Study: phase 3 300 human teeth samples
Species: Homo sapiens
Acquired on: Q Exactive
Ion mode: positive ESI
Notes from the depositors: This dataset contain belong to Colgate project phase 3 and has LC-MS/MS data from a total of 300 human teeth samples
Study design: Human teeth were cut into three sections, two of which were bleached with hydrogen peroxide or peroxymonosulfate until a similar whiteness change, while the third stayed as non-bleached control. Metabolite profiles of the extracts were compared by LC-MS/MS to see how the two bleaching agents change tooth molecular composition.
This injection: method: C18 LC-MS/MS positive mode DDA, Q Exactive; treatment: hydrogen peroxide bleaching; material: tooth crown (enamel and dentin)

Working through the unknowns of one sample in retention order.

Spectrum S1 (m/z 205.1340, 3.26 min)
81.070, 31 = C6H9+ (loss of C6H8N2O); 109.065, 198 = C7H9O+ (loss of C5H8N2); 120.081, 32 = C8H10N+ (loss of C4H7NO); 123.081, 45 = C8H11O+ (loss of C4H6N2); 141.091, 31; 149.071, 47 = C8H9N2O+ (loss of C4H8); 160.113, 69 = C11H14N+ (loss of CH3NO); 161.096, 36 = C11H13O+ (loss of CH4N2); 162.128, 35 = C11H16N+ (loss of HNCO); 163.088, 32 = C9H11N2O+ (loss of C3H6); 164.108, 44 = C10H14NO+ (loss of C2H3N); 169.086, 111; 172.076, 71; 177.139, 53 = C11H17N2+ (loss of CO); 187.087, 60; 188.107, 100 = C12H14NO+ (loss of NH3); 188.144, 124; 205.134, 1000 = precursor.
Call: Best ion formula, uncertain: C12H17N2O+. Estimated probability 0.80.

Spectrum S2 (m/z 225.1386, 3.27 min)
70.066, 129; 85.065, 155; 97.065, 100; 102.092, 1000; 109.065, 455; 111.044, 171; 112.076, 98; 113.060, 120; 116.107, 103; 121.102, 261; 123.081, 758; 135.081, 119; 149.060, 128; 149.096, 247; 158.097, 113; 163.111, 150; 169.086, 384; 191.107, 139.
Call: Best ion formula, uncertain: C15H17N2+. Possibly formed in the source. Much of the strong signal is not assigned to this ion.

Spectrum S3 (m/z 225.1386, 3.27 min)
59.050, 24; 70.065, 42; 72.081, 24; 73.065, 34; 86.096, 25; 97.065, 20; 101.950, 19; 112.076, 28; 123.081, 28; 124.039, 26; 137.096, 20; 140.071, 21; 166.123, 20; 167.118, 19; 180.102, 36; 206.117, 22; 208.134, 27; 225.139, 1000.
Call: Best ion formula, uncertain: C15H17N2+. Possibly formed in the source.

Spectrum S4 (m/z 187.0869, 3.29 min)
91.054, 1000 = C7H7+ (loss of C4H4N2O); 92.058, 166; 93.070, 154 = C7H9+ (loss of C4H2N2O); 96.044, 961 = C5H6NO+ (loss of C6H5N); 107.085, 146; 110.061, 158 = C6H8NO+ (loss of C5H3N); 111.080, 622; 119.069, 276; 122.060, 153 = C7H8NO+ (loss of C4H3N); 125.096, 529; 144.081, 252 = C10H10N+ (loss of HNCO); 146.097, 373; 147.092, 274; 153.091, 250; 160.113, 195; 161.108, 285; 162.092, 269; 171.092, 165.
Call: Best ion formula, uncertain: C11H11N2O+. A better scan would help confirm this. Estimated probability 0.79.
Candidates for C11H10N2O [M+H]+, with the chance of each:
- Amphenidone, Nc1cccc(-n2ccccc2=O)c1 (15%)
- none of these (85%)

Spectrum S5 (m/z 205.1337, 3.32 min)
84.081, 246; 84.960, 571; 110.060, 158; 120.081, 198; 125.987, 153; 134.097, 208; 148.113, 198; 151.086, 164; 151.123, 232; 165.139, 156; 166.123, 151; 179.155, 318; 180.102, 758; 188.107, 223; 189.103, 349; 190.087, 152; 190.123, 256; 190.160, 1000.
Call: Best ion formula, uncertain: C12H17N2O+.

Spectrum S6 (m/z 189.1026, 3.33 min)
94.065, 443 = C6H8N+ (loss of C5H5NO); 96.044, 391 = C5H6NO+ (loss of C6H7N); 105.963, 680; 110.061, 392 = C6H8NO+ (loss of C5H5N); 124.076, 502 = C7H10NO+ (loss of C4H3N); 128.020, 362; 132.081, 438 = C9H10N+ (loss of C2H3NO); 134.097, 473 = C9H12N+ (loss of C2HNO); 146.097, 736 = C10H12N+ (loss of HNCO); 148.113, 370; 149.071, 446 = C8H9N2O+ (loss of C3H4); 149.108, 420; 150.091, 409 = C9H12NO+ (loss of C2HN); 160.076, 1000 = C10H10NO+ (loss of CH3N); 163.123, 801; 164.107, 601; 174.091, 993; 174.104, 288.
Call: Best ion formula, uncertain: C11H13N2O+. A better scan would help confirm this. Estimated probability 0.90.

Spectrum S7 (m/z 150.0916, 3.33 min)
68.983, 31; 82.014, 66; 86.993, 26; 94.065, 76 = C6H8N+ (loss of C3H4O); 96.081, 35 = C6H10N+ (loss of C3H2O); 100.024, 103; 105.034, 73 = C7H5O+ (loss of C2H7N); 105.070, 151 = C8H9+ (loss of CH3NO); 105.963, 34; 107.086, 62 = C8H11+ (loss of HNCO); 108.081, 30 = C7H10N+ (loss of C2H2O); 110.009, 158; 122.097, 219 = C8H12N+ (loss of CO); 128.020, 250; 132.081, 46 = C9H10N+ (loss of H2O); 133.065, 95 = C9H9O+ (loss of NH3); 146.030, 30; 150.092, 1000 = precursor.
Call: Composition C9H12NO+; not identified further. Estimated probability 0.97.

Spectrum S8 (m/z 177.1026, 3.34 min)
91.054, 21 = C7H7+ (loss of C3H6N2O); 105.070, 18 = C8H9+ (loss of C2H4N2O); 131.086, 11; 145.065, 12; 147.080, 29; 149.108, 16 = C9H13N2+ (loss of CO); 159.092, 18 = C10H11N2+ (loss of H2O); 167.917, 9; 177.102, 1000 = precursor.
Call: C10H13N2O+; most likely C10H12N2O as [M+H]+. No structure assigned. Estimated probability 0.78.

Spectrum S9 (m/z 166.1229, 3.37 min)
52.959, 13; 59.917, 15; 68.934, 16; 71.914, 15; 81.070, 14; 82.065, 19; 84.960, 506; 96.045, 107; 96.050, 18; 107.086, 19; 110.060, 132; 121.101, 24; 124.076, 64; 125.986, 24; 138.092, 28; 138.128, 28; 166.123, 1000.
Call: Best ion formula, uncertain: C10H16NO+.

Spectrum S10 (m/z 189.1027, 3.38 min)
62.921, 14; 105.070, 163 = C8H9+ (loss of C3H4N2O); 125.096, 48; 138.846, 19; 147.092, 19 = C9H11N2+ (loss of C2H2O); 153.092, 23; 160.112, 48; 189.102, 1000 = precursor.
Call: Composition C11H13N2O+; not identified further. A better scan would help confirm this. Estimated probability 0.94.

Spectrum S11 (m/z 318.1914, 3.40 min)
57.034, 62 = C3H5O+; 59.050, 50 = C3H7O+; 69.070, 84 = C5H9+; 95.085, 91 = C7H11+; 97.065, 562 = C6H9O+; 98.068, 58; 99.044, 1000 = C5H7O2+; 100.048, 50; 101.060, 261 = C5H9O2+; 109.065, 73 = C7H9O+; 109.102, 47 = C8H13+; 111.044, 52 = C6H7O2+; 111.081, 54 = C7H11O+; 113.060, 79 = C6H9O2+; 115.076, 287 = C6H11O2+; 123.081, 130 = C8H11O+ (loss of C7H17NO5); 137.097, 73 = C9H13O+ (loss of C6H15NO5); 157.086, 111 = C8H13O3+ (loss of C7H15NO3).
Call: C15H28NO6+; most likely C15H24O6 as [M+NH4]+. No structure assigned. Estimated probability 0.89.
Candidates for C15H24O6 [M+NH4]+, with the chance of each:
- CC=COC1C(C2COC(C)(C)O2)OC2OC(C)(C)OC21 (11%)
- none of these (89%)

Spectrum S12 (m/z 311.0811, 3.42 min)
92.050, 200 = C6H6N+ (piece *c1ccc(N)cc1); 93.053, 61; 108.045, 249 = C6H6NO+; 109.048, 99; 155.070, 96; 156.012, 575 = C6H6NO2S+ (piece *S(=O)(=O)c1ccc(N)cc1); 156.077, 1000 = C6H10N3O2+ (piece *Nc1cc(OC)nc(OC)n1); 157.015, 365; 157.080, 340; 158.007, 512; 158.082, 75; 215.901, 52; 218.024, 77 = C6H8N3O4S+ (piece *S(=O)(=O)Nc1cc(OC)nc(OC)n1); 219.025, 89; 220.019, 111; 245.104, 199 = C12H13N4O2+ (loss of H2O2S); 246.106, 265; 263.173, 51.
Call: Likely Sulfadimethoxine, COc1cc(NS(=O)(=O)c2ccc(N)cc2)nc(OC)n1 (C12H14N4O4S, [M+H]+). Estimated probability 0.76.
Candidates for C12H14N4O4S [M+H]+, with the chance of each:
- Sulfadimethoxine, COc1cc(NS(=O)(=O)c2ccc(N)cc2)nc(OC)n1 (76%)
- sulphamoprine, COc1cc(OC)nc(NS(=O)(=O)c2ccc(N)cc2)n1 (9%)
- Sulfadoxine, COc1ncnc(NS(=O)(=O)c2ccc(N)cc2)c1OC (5%)
- none of these (10%)

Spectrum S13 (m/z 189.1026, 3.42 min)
60.045, 440 = C2H6NO+ (loss of C9H7N); 94.065, 489 = C6H8N+ (loss of C5H5NO); 105.070, 1000 = C8H9+ (loss of C3H4N2O); 105.963, 719; 120.081, 414 = C8H10N+ (loss of C3H3NO); 124.076, 877 = C7H10NO+ (loss of C4H3N); 128.020, 676; 131.086, 729 = C10H11+ (loss of CH2N2O); 132.081, 407 = C9H10N+ (loss of C2H3NO); 134.097, 628 = C9H12N+ (loss of C2HNO); 146.096, 681 = C10H12N+ (loss of HNCO); 148.113, 355; 149.071, 554 = C8H9N2O+ (loss of C3H4); 149.108, 399; 150.092, 443 = C9H12NO+ (loss of C2HN); 163.123, 875; 164.107, 626; 174.092, 786.
Call: Composition C11H13N2O+; not identified further. A better scan would help confirm this. Estimated probability 0.92.

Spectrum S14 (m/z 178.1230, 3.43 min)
91.054, 34 = C7H7+ (loss of C4H9NO); 96.044, 79 = C5H6NO+ (loss of C6H10); 97.047, 21; 98.060, 27 = C5H8NO+ (loss of C6H8); 105.070, 57 = C8H9+ (loss of C3H7NO); 108.044, 49 = C6H6NO+ (loss of C5H10); 108.081, 25 = C7H10N+ (loss of C4H6O); 119.086, 91 = C9H11+ (loss of C2H5NO); 121.101, 25 = C9H13+ (loss of C2H3NO); 122.060, 20 = C7H8NO+ (loss of C4H8); 123.055, 35; 133.102, 49 = C10H13+ (loss of CH3NO); 136.076, 51 = C8H10NO+ (loss of C3H6); 136.113, 159 = C9H14N+ (loss of C2H2O); 137.096, 21 = C9H13O+ (loss of C2H3N); 150.092, 32 = C9H12NO+ (loss of C2H4); 162.091, 25 = C10H12NO+ (loss of CH4); 178.123, 1000 = precursor.
Call: C11H16NO+; most likely C11H15NO as [M+H]+. No structure assigned. Estimated probability 0.87.

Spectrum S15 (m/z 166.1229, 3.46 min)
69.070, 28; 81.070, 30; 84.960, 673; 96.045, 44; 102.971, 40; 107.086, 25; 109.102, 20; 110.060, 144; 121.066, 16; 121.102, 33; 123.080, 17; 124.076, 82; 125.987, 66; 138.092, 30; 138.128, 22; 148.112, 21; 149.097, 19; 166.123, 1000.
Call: Best ion formula, uncertain: C10H16NO+.

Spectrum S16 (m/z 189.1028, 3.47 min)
91.054, 174 = C7H7+ (loss of C4H6N2O); 92.058, 27; 94.065, 24 = C6H8N+ (loss of C5H5NO); 96.044, 43 = C5H6NO+ (loss of C6H7N); 97.053, 19; 105.070, 25 = C8H9+ (loss of C3H4N2O); 110.060, 49 = C6H8NO+ (loss of C5H5N); 111.080, 60 = C7H11O+ (loss of C4H2N2); 118.065, 23 = C8H8N+ (loss of C3H5NO); 122.060, 24 = C7H8NO+ (loss of C4H5N); 125.096, 37; 131.086, 23 = C10H11+ (loss of CH2N2O); 144.081, 21 = C10H10N+ (loss of CH3NO); 147.055, 30 = C8H7N2O+ (loss of C3H6); 147.092, 27 = C9H11N2+ (loss of C2H2O); 160.111, 24; 161.107, 32 = C10H13N2+ (loss of CO); 189.102, 1000 = precursor.
Call: Best ion formula, uncertain: C11H13N2O+. A better scan would help confirm this. Estimated probability 0.83.

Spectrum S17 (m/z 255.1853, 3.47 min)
95.086, 39 = C7H11+ (loss of C10H12N2); 97.065, 51; 99.044, 30; 109.065, 33; 109.102, 28 = C8H13+ (loss of C9H10N2); 111.081, 46; 121.101, 30 = C9H13+ (loss of C8H10N2); 123.081, 62; 133.102, 29 = C10H13+ (loss of C7H10N2); 137.097, 70; 149.060, 45; 151.112, 28; 159.117, 46 = C12H15+ (loss of C5H8N2); 167.086, 608 = C13H11+ (loss of C4H12N2); 179.107, 39; 219.139, 33; 238.160, 74 = C17H20N+ (loss of NH3); 255.186, 1000 = precursor.
Call: Tentatively N'-[(4-phenylphenyl)methyl]butane-1,4-diamine, NCCCCNCc1ccc(-c2ccccc2)cc1 (C17H22N2, [M+H]+). Estimated probability 0.55.
Candidates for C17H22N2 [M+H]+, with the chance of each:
- N'-[(4-phenylphenyl)methyl]butane-1,4-diamine, NCCCCNCc1ccc(-c2ccccc2)cc1 (55%)
- N'-(3,3-diphenylpropyl)ethane-1,2-diamine, NCCNCCC(c1ccccc1)c1ccccc1 (4%)
- none of these (41%)

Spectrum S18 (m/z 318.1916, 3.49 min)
59.050, 161 = C3H7O+; 69.070, 87 = C5H9+; 95.086, 175 = C7H11+; 97.065, 1000 = C6H9O+; 99.044, 587 = C5H7O2+; 101.060, 621 = C5H9O2+; 109.065, 159 = C7H9O+; 111.044, 69 = C6H7O2+; 113.060, 135 = C6H9O2+; 115.076, 560 = C6H11O2+; 120.081, 161; 123.080, 275 = C8H11O+ (loss of C7H17NO5); 125.060, 95 = C7H9O2+ (loss of C8H19NO4); 129.166, 61; 137.097, 242 = C9H13O+ (loss of C6H15NO5); 155.107, 112 = C9H15O2+ (loss of C6H13NO4); 169.086, 80 = C9H13O3+ (loss of C6H15NO3); 240.140, 65.
Call: C15H28NO6+; most likely C15H24O6 as [M+NH4]+. No structure assigned. Estimated probability 0.89.
Candidates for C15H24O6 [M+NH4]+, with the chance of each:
- CC=COC1C(C2COC(C)(C)O2)OC2OC(C)(C)OC21 (11%)
- none of these (89%)

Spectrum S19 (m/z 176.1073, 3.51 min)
55.055, 396 = C4H7+ (loss of C7H7NO); 63.919, 303; 86.097, 356; 93.070, 474 = C7H9+ (loss of C4H5NO); 94.029, 473 = C5H4NO+ (loss of C6H10); 98.060, 706 = C5H8NO+ (loss of C6H6); 105.070, 812 = C8H9+ (loss of C3H5NO); 110.060, 649 = C6H8NO+ (loss of C5H6); 119.086, 1000 = C9H11+ (loss of C2H3NO); 121.101, 526 = C9H13+ (loss of C2HNO); 133.101, 769 = C10H13+ (loss of HNCO); 136.076, 702 = C8H10NO+ (loss of C3H4); 137.084, 374 = C8H11NO+•; 150.091, 625; 152.108, 388; 161.096, 795.
Call: C11H14NO+; most likely C11H13NO as [M+H]+. No structure assigned. Estimated probability 0.81.
Candidates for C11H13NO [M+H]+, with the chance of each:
- 3,6-dimethyl-2-methylidenecyclohex-3-ene-1-carbonyl cyanide, C=C1C(C)=CCC(C)C1C(=O)C#N (16%)
- none of these (84%)

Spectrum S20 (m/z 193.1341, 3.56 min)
91.054, 69 = C7H7+ (loss of C4H10N2O); 105.070, 35 = C8H9+ (loss of C3H8N2O); 107.967, 59; 125.072, 41 = C6H9N2O+ (loss of C5H8); 133.102, 47 = C10H13+ (loss of CH4N2O); 134.097, 42 = C9H12N+ (loss of C2H5NO); 135.044, 35; 135.081, 57 = C9H11O+ (loss of C2H6N2); 137.072, 82 = C7H9N2O+ (loss of C4H8); 148.112, 51 = C10H14N+ (loss of CH3NO); 150.092, 31 = C9H12NO+ (loss of C2H5N); 151.087, 102 = C8H11N2O+ (loss of C3H6); 151.112, 37 = C10H15O+ (loss of CH2N2); 152.107, 34 = C9H14NO+ (loss of C2H3N); 166.123, 31 = C10H16NO+ (loss of HCN); 175.112, 28; 176.107, 42 = C11H14NO+ (loss of NH3); 193.134, 1000 = precursor.
Call: Composition C11H17N2O+; not identified further. A better scan would help confirm this. Estimated probability 0.94.

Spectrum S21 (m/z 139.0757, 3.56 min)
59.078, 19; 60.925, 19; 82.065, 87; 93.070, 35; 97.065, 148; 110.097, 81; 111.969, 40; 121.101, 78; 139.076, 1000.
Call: C8H11O2+; most likely C8H10O2 as [M+H]+. No structure assigned.

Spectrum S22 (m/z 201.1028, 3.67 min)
56.050, 72 = C3H6N+ (loss of C9H7NO); 70.065, 6 = C4H8N+ (loss of C8H5NO); 91.054, 10 = C7H7+ (loss of C5H6N2O); 101.950, 7; 105.070, 7 = C8H9+ (loss of C4H4N2O); 110.060, 7 = C6H8NO+ (loss of C6H5N); 119.961, 5; 123.081, 7 = C8H11O+ (loss of C4H2N2); 132.080, 5 = C9H10N+ (loss of C3H3NO); 143.086, 9 = C11H11+ (loss of CH2N2O); 144.081, 11 = C10H10N+ (loss of C2H3NO); 158.097, 10 = C11H12N+ (loss of HNCO); 160.075, 6 = C10H10NO+ (loss of C2H3N); 161.071, 5 = C9H9N2O+ (loss of C3H4); 175.123, 8; 185.133, 6; 201.103, 1000 = precursor.
Call: Best ion formula, uncertain: C12H13N2O+. Estimated probability 0.71.

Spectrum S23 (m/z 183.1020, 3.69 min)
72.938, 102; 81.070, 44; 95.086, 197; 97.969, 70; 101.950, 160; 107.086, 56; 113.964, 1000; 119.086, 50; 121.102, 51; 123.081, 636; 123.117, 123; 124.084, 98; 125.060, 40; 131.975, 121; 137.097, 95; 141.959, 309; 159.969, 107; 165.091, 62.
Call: C10H15O3+; most likely C10H14O3 as [M+H]+. No structure assigned. Much of the strong signal is not assigned to this ion.

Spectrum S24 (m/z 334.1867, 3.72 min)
55.055, 129 = C4H7+; 57.034, 162 = C3H5O+; 59.050, 161 = C3H7O+; 69.070, 257 = C5H9+; 70.066, 185; 95.086, 227 = C7H11+; 97.065, 1000 = C6H9O+; 99.044, 164 = C5H7O2+; 101.060, 357 = C5H9O2+; 109.065, 269 = C7H9O+; 111.081, 171 = C7H11O+; 113.060, 515 = C6H9O2+; 115.076, 194 = C6H11O2+; 123.081, 146 = C8H11O+; 131.070, 211 = C6H11O3+; 137.097, 136 = C9H13O+ (loss of C6H15NO6); 149.060, 239 = C9H9O2+ (loss of C6H19NO5); 169.086, 139 = C9H13O3+ (loss of C6H15NO4).
Call: C15H28NO7+; most likely C15H24O7 as [M+NH4]+. No structure assigned. Estimated probability 0.89.
Candidates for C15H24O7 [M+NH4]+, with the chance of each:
- CC1(C)OCC(C2OC(C)(C)OC2C2OC(C)(C)OC2=O)O1 (11%)
- none of these (89%)

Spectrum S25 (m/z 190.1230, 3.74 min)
59.050, 103 = C3H7O+ (loss of C9H9N); 60.081, 115 = C3H10N+ (loss of C9H6O); 69.034, 69 = C4H5O+ (loss of C8H11N); 73.029, 73; 91.054, 115 = C7H7+ (loss of C5H9NO); 105.010, 42; 105.070, 242 = C8H9+ (loss of C4H7NO); 105.963, 55; 120.080, 62 = C8H10N+ (loss of C4H6O); 122.097, 118 = C8H12N+ (loss of C4H4O); 128.020, 42; 131.086, 94 = C10H11+ (loss of C2H5NO); 136.112, 47 = C9H14N+ (loss of C3H2O); 145.101, 96 = C11H13+ (loss of CH3NO); 146.095, 40; 148.112, 49 = C10H14N+ (loss of C2H2O); 150.091, 154; 190.123, 1000 = precursor.
Call: C12H16NO+; most likely C12H15NO as [M+H]+. No structure assigned. Estimated probability 0.73.
